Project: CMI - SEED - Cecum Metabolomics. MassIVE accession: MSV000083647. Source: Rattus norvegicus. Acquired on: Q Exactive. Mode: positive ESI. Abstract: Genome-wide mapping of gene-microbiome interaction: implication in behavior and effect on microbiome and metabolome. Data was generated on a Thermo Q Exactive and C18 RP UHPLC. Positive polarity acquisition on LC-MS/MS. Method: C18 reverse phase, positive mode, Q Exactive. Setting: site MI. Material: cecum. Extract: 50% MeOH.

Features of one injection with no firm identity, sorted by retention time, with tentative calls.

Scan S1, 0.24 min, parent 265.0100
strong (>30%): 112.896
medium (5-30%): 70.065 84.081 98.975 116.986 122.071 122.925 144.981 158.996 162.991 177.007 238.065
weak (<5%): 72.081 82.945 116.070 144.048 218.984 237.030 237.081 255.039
No annotation.

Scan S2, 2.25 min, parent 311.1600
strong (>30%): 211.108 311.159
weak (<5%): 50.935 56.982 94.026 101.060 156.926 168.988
Likely formula C15H22N2O5 ([M+H]+, ion C15H23N2O5+). This scan alone may not settle the call.
Fragment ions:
- m/z 101.060 C5H9O2+
- m/z 211.108 C10H15N2O3+
- m/z 311.159 C15H23N2O5+ precursor

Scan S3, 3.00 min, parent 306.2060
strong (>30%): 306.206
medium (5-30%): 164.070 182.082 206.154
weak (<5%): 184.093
Likely formula C18H27NO3 ([M+H]+, ion C18H28NO3+).
Fragment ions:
- m/z 164.070 C9H10NO2+
- m/z 182.082 C9H12NO3+
- m/z 206.154 C13H20NO+
- m/z 306.206 C18H28NO3+ precursor

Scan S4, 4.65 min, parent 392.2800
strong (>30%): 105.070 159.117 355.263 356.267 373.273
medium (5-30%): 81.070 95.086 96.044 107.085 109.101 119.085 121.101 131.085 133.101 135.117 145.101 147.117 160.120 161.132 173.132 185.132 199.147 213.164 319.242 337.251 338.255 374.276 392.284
The ion is C23H38NO4+.
Fragment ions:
- m/z 81.070 C6H9+
- m/z 95.086 C7H11+
- m/z 96.044 C5H6NO+
- m/z 105.070 C8H9+
- m/z 107.085 C8H11+
- m/z 109.101 C8H13+
- m/z 119.085 C9H11+
- m/z 121.101 C9H13+
- m/z 131.085 C10H11+
- m/z 133.101 C10H13+
- m/z 135.117 C10H15+
- m/z 145.101 C11H13+
- m/z 147.117 C11H15+
- m/z 159.117 C12H15+
- m/z 161.132 C12H17+
- m/z 173.132 C13H17+
- m/z 185.132 C14H17+
- m/z 199.147 C15H19+
- m/z 213.164 C16H21+

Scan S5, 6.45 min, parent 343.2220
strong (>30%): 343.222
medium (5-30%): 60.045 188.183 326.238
Ion formula probably C17H31N2O5+.
Fragment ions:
- m/z 60.045 C2H6NO+
- m/z 343.222 C17H31N2O5+ precursor
